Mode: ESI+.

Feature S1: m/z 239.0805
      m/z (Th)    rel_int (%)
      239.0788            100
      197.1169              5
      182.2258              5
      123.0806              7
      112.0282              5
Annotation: Ion formula probably C12H12N2NaO2+. tR 1093 s.

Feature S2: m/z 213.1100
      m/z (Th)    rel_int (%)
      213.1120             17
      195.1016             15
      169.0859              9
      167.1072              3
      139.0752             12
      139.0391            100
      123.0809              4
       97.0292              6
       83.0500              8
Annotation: Unknown. tR 1113 s.

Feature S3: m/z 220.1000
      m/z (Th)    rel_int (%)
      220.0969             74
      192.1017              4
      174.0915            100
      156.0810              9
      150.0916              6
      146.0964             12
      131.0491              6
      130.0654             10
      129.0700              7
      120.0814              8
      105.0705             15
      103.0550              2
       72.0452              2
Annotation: Ion formula probably C12H14NO3+. tR 1122 s.

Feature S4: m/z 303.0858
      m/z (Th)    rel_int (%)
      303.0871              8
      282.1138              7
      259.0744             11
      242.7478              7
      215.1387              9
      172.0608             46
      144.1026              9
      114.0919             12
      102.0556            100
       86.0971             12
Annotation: Low-mass fragments fit 144.1026 C7H14NO2+, 114.0919 C6H12NO+, 102.0556 C4H8NO2+, 86.0971 C5H12N+. tR 1124 s.

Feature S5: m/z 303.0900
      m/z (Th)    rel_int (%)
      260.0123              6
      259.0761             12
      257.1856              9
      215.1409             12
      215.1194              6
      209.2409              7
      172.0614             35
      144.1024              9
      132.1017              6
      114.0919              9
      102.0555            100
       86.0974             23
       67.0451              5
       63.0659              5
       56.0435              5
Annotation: Low-mass fragments fit 102.0555 C4H8NO2+, 86.0974 C5H12N+. Commonly read as 86.0974 (leucine or isoleucine immonium), though other structures fit. tR 1128 s.

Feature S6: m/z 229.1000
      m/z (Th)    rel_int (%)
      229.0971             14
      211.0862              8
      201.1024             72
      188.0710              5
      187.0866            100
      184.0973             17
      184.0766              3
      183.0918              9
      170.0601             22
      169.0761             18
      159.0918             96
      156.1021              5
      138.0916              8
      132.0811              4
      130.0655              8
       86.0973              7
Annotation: [M+H-H2O]+ of C13H14N2O3; best candidate, uncertain: N-Acetyltryptophan, CC(=O)NC(Cc1c[nH]c2ccccc12)C(=O)O. Class: Carboxylic acids and derivatives. tR 1135 s.
Possible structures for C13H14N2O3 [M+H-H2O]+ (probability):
- N-Acetyltryptophan, CC(=O)NC(Cc1c[nH]c2ccccc12)C(=O)O 69%
- not listed 31%

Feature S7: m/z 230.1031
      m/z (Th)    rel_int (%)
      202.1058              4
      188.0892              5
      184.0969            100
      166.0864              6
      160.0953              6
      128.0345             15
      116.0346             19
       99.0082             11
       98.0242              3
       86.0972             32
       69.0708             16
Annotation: Tentatively 2-[[(Z)-3-carboxyprop-2-enoyl]amino]-3-methylpentanoic acid, CCC(C)C(NC(=O)C=CC(=O)O)C(=O)O or a related isomer (C10H15NO5, [M+H]+). Class: Carboxylic acids and derivatives. tR 1140 s.
Possible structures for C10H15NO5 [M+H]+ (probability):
- 2-[[(Z)-3-carboxyprop-2-enoyl]amino]-3-methylpentanoic acid, CCC(C)C(NC(=O)C=CC(=O)O)C(=O)O 35%
- not listed 65%

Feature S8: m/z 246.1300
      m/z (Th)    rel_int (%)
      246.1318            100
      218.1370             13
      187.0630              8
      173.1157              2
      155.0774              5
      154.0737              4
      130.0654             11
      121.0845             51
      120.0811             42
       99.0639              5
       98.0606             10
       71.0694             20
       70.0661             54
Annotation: Low-mass fragments fit 130.0654 C9H8N+, 120.0811 C8H10N+, 70.0661 C4H8N+. Commonly read as 130.0654 (indole methylene), 120.0811 (phenylalanine immonium), 70.0661 (proline immonium), though other structures fit. tR 1144 s.

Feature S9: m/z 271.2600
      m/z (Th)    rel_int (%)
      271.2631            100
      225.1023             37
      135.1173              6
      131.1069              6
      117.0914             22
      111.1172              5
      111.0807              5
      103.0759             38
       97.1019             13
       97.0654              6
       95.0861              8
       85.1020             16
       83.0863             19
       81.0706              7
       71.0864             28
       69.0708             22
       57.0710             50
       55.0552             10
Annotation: Low-mass fragments fit 71.0864 C5H11+, 69.0708 C5H9+, 57.0710 C4H9+, 55.0552 C4H7+. tR 1147 s.

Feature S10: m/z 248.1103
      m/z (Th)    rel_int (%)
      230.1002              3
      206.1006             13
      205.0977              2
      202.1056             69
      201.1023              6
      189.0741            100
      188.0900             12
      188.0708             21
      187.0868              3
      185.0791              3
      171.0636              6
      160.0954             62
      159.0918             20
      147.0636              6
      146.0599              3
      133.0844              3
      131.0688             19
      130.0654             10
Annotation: Low-mass fragments fit 130.0654 C9H8N+. tR 1152 s.

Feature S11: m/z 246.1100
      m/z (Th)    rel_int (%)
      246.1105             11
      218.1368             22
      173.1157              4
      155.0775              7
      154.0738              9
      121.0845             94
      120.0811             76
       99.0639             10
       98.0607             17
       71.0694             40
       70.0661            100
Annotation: Tentative formulas, best first: C9H16N3O5+ 0.67. If right, neutral C9H15N3O5, [M+H]+. Low-mass fragments fit 120.0811 C8H10N+, 98.0607 C5H8NO+, 70.0661 C4H8N+. Commonly read as 120.0811 (phenylalanine immonium), 70.0661 (proline immonium), though other structures fit. tR 1170 s.

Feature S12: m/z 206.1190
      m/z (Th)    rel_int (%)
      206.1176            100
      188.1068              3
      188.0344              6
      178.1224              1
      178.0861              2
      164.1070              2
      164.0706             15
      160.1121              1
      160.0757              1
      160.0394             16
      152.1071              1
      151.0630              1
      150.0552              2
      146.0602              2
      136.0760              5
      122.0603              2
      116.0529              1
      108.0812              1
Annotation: Ion formula C12H16NO2+; adduct and structure open. tR 1178 s.

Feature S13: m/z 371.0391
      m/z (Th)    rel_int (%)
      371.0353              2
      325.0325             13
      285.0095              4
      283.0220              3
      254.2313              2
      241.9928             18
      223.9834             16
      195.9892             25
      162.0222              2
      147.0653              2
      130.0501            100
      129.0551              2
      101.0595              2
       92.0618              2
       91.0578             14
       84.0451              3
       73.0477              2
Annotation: Ion formula probably C14H15N2O6S2+. tR 1187 s.

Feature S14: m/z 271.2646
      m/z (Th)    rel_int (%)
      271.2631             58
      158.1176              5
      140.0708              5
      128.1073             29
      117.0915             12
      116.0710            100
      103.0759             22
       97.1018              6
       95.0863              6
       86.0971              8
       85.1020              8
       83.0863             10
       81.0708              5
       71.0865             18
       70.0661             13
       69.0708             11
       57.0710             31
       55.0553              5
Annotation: Low-mass fragments fit 117.0915 C6H13O2+, 103.0759 C5H11O2+, 85.1020 C6H13+, 83.0863 C6H11+, 71.0865 C5H11+, 70.0661 C4H8N+, 69.0708 C5H9+, 57.0710 C4H9+. tR 1201 s.

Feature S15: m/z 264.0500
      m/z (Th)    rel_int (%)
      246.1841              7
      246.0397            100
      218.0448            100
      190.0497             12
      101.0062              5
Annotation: Tentative formulas, best first: C10H12F2NO3S+ 0.80. If right, neutral C10H11F2NO3S, [M+H]+. Mass differences fit H2O to 246.0397, CH2O2 to 218.0448, C2H2O3 to 190.0497. tR 1203 s.

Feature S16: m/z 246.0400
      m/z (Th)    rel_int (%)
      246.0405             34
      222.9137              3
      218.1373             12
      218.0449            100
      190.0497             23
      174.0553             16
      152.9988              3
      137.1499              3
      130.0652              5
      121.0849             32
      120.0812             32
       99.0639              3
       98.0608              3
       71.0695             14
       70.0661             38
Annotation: Mass differences fit CO to 218.0449. tR 1203 s.

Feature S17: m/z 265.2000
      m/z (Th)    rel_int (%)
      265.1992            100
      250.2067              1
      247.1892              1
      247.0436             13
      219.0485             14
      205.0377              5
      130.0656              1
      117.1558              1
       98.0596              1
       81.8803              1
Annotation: Ion formula probably C16H26NO2+. What was isolated is the M+1 isotope of that ion. tR 1204 s.

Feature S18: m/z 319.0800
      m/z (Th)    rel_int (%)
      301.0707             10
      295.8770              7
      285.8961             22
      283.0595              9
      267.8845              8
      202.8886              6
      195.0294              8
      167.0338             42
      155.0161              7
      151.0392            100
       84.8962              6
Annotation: Tentative formulas, best first: C9H20O10P+ 0.57; C14H16NaO7+ 0.41. If right, neutral C9H19O10P, [M+H]+. tR 1211 s.

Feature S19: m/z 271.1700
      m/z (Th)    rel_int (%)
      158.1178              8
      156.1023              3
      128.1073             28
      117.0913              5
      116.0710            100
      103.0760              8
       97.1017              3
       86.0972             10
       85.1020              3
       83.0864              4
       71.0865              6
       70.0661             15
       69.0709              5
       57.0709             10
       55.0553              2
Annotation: Low-mass fragments fit 86.0972 C5H12N+, 71.0865 C5H11+, 70.0661 C4H8N+, 57.0709 C4H9+. tR 1216 s.

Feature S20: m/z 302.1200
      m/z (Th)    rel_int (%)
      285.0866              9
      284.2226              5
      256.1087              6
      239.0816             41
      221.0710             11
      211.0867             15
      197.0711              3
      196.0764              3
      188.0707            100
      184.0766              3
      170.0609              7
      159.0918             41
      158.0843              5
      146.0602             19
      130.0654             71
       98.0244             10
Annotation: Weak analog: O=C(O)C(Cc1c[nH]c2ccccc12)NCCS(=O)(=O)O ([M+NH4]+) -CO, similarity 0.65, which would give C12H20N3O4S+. Low-mass fragments fit 130.0654 C9H8N+, 98.0244 C4H4NO2+. Commonly read as 130.0654 (indole methylene), though other structures fit. tR 1219 s.

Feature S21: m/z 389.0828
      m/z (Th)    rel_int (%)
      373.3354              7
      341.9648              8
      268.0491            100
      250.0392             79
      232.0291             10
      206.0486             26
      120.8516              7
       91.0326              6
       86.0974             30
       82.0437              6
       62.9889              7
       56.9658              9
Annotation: Tentative formulas, best first: C18H17N2O6S+ 0.49. Low-mass fragments fit 86.0974 C5H12N+. Commonly read as 86.0974 (leucine or isoleucine immonium), though other structures fit. tR 1219 s.

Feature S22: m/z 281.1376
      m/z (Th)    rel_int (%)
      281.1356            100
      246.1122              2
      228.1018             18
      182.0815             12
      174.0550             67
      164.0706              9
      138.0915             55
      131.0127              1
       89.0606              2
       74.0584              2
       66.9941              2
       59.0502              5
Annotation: Low-mass fragments fit 59.0502 C3H7O+. tR 1231 s.

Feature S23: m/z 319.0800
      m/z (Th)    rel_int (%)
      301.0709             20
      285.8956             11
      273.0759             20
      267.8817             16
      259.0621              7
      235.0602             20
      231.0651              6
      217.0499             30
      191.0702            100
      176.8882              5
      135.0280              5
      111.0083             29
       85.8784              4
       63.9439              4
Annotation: Tentative formulas, best first: C14H16NaO7+ 0.71. If right, neutral C14H16O7, [M+Na]+. Low-mass fragments fit 111.0083 C5H3O3+. tR 1242 s.

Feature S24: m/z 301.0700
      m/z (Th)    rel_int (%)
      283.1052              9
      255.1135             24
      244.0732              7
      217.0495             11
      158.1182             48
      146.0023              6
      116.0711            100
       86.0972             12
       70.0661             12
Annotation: Low-mass fragments fit 116.0711 C5H10NO2+, 86.0972 C5H12N+, 70.0661 C4H8N+. tR 1261 s.

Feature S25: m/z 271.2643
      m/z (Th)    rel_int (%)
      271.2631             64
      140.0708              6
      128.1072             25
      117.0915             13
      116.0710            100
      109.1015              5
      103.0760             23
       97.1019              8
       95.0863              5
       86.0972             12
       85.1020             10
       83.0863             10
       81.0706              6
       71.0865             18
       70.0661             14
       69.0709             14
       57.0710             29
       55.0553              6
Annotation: Low-mass fragments fit 117.0915 C6H13O2+, 103.0760 C5H11O2+, 85.1020 C6H13+, 83.0863 C6H11+, 71.0865 C5H11+, 70.0661 C4H8N+, 69.0709 C5H9+, 57.0710 C4H9+. tR 1262 s.

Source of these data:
Organism or sample type: Streptomyces coelicolor
MS platform: Diones UltiMate 3000
Preparation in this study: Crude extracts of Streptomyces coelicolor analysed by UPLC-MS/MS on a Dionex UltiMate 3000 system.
Study: Streptomyces data August 2019
